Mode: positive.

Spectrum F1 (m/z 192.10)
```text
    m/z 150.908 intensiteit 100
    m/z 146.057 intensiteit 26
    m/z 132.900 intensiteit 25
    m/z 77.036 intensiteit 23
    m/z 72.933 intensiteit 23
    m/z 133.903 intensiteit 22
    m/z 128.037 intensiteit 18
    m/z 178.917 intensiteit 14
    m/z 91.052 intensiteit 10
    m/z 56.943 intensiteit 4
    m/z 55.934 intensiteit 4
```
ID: Likely inorganic or metal-containing ion. Confidence 0.80. Observed at 6.4 min.

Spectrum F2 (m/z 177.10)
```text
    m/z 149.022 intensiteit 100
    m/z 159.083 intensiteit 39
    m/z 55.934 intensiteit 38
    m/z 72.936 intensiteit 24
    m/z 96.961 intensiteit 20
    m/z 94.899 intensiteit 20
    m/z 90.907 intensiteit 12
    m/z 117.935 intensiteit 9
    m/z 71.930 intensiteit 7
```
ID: Likely inorganic or metal-containing ion. A better scan would help confirm this. Confidence 0.78. Observed at 6.4 min.

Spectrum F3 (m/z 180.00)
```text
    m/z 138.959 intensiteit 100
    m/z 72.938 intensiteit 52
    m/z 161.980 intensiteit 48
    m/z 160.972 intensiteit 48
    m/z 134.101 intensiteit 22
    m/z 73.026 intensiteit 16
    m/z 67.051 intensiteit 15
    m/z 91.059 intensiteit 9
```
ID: Likely inorganic or metal-containing ion. A better scan would help confirm this. Confidence 0.78. Observed at 6.3 min.

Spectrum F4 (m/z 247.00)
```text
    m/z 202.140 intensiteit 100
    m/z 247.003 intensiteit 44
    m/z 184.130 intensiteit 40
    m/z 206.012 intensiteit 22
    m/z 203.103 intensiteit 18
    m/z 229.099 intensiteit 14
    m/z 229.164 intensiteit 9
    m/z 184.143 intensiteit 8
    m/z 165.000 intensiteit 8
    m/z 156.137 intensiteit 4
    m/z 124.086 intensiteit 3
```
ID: Likely inorganic or metal-containing ion. A better scan would help confirm this. Confidence 0.78. Observed at 6.3 min.

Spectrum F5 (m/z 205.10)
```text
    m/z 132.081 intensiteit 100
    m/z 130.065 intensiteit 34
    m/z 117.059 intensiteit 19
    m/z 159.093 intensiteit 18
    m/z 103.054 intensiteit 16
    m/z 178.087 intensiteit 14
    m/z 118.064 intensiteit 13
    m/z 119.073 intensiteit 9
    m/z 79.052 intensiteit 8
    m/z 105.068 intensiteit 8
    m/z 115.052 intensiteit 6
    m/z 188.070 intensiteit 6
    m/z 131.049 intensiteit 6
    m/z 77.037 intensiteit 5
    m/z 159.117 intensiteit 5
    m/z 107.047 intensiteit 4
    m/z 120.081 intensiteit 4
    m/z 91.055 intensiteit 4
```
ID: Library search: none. Formula: undetermined. By mass alone: 103.054 C8H7+. Observed at 6.4 min.

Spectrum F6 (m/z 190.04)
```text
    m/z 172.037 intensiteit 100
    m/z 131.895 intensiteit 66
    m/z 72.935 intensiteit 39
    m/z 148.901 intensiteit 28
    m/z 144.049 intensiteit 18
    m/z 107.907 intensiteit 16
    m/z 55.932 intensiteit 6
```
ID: Likely inorganic or metal-containing ion. A better scan would help confirm this. Confidence 0.78. Observed at 6.4 min.

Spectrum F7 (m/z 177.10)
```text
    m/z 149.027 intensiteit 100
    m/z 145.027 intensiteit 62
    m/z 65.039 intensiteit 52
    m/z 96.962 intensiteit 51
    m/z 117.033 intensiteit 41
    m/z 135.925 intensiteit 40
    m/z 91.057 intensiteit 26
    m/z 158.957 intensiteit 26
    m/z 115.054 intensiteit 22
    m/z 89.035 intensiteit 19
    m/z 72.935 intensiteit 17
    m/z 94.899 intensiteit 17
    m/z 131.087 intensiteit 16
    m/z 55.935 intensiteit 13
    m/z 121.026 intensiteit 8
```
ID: Likely inorganic or metal-containing ion. A better scan would help confirm this. Confidence 0.78. Observed at 6.3 min.

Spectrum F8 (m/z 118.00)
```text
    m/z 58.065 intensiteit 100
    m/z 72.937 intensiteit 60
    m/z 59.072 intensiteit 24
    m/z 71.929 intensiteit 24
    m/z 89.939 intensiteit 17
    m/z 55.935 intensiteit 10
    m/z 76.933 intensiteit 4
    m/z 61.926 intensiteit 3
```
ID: Likely inorganic or metal-containing ion. Confidence 0.80. Observed at 6.4 min.

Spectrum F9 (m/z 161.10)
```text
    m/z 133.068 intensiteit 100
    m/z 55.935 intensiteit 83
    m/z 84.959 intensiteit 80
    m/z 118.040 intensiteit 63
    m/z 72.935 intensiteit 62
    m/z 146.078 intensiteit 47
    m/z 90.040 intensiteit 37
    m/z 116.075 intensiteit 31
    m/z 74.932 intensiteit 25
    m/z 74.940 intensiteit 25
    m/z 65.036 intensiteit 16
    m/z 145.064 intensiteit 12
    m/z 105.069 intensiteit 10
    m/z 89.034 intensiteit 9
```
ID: Likely inorganic or metal-containing ion. A better scan would help confirm this. Confidence 0.78. Observed at 6.3 min.

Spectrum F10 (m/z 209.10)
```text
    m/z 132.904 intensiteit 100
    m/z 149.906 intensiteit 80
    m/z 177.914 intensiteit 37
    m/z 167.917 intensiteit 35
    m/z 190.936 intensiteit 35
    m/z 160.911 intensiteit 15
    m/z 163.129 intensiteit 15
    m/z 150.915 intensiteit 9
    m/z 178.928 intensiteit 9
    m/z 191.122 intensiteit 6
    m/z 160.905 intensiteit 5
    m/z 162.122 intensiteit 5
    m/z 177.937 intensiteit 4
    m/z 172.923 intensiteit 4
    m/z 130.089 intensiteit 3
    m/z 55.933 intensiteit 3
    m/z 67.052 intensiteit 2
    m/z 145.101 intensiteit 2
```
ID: Likely inorganic or metal-containing ion. Confidence 0.80. Observed at 6.3 min.

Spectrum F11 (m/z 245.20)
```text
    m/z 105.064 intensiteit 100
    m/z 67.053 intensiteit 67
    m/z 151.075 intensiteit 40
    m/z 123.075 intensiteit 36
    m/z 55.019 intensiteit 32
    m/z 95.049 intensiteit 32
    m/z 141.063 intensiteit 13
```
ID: Likely inorganic or metal-containing ion. A better scan would help confirm this. Confidence 0.78. Observed at 6.3 min.

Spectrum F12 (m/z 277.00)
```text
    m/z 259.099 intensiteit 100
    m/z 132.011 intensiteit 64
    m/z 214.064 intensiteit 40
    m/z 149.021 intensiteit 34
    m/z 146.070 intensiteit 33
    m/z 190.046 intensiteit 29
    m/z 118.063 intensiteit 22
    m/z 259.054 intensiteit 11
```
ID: Likely inorganic or metal-containing ion. A better scan would help confirm this. Confidence 0.78. Observed at 6.4 min.

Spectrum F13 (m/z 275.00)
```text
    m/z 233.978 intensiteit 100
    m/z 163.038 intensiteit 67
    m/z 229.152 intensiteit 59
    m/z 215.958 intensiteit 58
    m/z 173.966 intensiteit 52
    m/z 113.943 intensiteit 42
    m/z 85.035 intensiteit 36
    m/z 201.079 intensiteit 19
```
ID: Likely inorganic or metal-containing ion. A better scan would help confirm this. Confidence 0.78. Observed at 6.3 min.

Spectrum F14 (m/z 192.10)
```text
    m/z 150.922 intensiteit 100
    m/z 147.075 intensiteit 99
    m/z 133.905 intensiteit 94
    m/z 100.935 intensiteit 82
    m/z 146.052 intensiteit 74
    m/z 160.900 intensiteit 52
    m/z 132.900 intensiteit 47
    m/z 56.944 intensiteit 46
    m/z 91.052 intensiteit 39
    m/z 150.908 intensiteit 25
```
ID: Likely inorganic or metal-containing ion. A better scan would help confirm this. Confidence 0.78. Observed at 6.3 min.

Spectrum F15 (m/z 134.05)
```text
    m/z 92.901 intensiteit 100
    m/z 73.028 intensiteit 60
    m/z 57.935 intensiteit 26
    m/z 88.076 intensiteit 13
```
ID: Likely inorganic or metal-containing ion. A better scan would help confirm this. Confidence 0.78. Observed at 6.4 min.

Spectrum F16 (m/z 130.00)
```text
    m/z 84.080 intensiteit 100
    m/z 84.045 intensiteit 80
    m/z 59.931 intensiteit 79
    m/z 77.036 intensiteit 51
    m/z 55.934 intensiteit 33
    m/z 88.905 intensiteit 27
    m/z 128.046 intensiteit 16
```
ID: Likely inorganic or metal-containing ion. A better scan would help confirm this. Confidence 0.78. Observed at 6.3 min.

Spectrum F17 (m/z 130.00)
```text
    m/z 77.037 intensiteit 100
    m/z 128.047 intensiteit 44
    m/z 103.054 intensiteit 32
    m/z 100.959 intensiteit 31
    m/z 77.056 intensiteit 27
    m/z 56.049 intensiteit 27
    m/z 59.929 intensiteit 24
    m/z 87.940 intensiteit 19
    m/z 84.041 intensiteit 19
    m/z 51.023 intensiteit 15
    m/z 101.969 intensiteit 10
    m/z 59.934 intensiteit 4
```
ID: Likely inorganic or metal-containing ion. A better scan would help confirm this. Confidence 0.78. Observed at 6.4 min.

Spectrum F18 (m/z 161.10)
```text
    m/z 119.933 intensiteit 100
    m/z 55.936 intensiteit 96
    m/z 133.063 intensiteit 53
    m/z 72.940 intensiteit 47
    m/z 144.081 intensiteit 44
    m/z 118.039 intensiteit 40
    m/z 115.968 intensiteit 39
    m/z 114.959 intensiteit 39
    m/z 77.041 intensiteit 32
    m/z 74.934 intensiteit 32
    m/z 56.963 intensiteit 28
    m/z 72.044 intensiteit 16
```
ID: Likely inorganic or metal-containing ion. A better scan would help confirm this. Confidence 0.78. Observed at 6.4 min.

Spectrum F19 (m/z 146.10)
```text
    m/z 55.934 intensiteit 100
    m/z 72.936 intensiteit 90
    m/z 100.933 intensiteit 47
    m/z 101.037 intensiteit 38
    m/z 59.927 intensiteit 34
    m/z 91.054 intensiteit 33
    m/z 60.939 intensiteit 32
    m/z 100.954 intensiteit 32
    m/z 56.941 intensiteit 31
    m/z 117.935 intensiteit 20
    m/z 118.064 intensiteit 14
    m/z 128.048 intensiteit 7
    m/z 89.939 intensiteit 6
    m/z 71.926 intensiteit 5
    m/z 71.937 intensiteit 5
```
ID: Likely inorganic or metal-containing ion. A better scan would help confirm this. Confidence 0.78. Observed at 6.3 min.

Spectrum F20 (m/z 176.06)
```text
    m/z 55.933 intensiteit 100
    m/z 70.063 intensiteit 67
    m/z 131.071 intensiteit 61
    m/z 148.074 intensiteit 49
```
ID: Likely inorganic or metal-containing ion. A better scan would help confirm this. Confidence 0.78. Observed at 6.4 min.

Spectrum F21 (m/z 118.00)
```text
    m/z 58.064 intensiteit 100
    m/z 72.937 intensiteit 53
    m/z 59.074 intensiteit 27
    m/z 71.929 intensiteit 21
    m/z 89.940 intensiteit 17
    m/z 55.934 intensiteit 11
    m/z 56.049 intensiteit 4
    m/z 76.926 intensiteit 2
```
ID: Likely inorganic or metal-containing ion. Confidence 0.80. Observed at 6.3 min.

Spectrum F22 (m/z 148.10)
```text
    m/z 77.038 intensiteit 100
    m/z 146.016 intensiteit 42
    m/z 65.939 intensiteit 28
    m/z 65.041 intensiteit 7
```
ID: Likely inorganic or metal-containing ion. A better scan would help confirm this. Confidence 0.78. The spectrum may be mixed. Observed at 6.4 min.

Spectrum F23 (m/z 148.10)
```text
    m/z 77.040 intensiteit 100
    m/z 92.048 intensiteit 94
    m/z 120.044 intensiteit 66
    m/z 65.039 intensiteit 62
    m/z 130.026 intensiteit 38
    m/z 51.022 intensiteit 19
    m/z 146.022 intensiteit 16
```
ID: Likely inorganic or metal-containing ion. A better scan would help confirm this. Confidence 0.77. Observed at 6.3 min.

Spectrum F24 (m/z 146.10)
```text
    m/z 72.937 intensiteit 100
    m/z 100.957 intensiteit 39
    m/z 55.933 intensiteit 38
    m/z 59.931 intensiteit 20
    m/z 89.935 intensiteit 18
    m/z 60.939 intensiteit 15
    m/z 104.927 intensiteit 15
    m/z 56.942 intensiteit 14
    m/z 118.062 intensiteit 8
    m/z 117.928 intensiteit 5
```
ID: Likely inorganic or metal-containing ion. Confidence 0.80. Observed at 6.4 min.

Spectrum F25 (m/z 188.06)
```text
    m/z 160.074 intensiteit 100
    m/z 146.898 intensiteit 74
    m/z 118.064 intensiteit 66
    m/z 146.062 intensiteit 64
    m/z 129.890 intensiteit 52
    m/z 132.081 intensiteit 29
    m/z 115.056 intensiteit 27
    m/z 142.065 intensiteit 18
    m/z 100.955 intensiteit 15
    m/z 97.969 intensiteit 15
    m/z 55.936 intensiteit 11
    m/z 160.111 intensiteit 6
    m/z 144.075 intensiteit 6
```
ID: Likely inorganic or metal-containing ion. A better scan would help confirm this. Confidence 0.78. Observed at 6.4 min.

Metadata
Species: Mus musculus
Instrument: ABI Sciex 5600 TripleTOF
Study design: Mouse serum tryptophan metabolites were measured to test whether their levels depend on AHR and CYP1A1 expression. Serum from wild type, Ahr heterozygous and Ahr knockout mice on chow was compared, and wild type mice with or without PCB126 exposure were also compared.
Run details: material: serum; genotype: Ahr heterozygous (Ahr+/-); treatment: none (chow diet)
Project: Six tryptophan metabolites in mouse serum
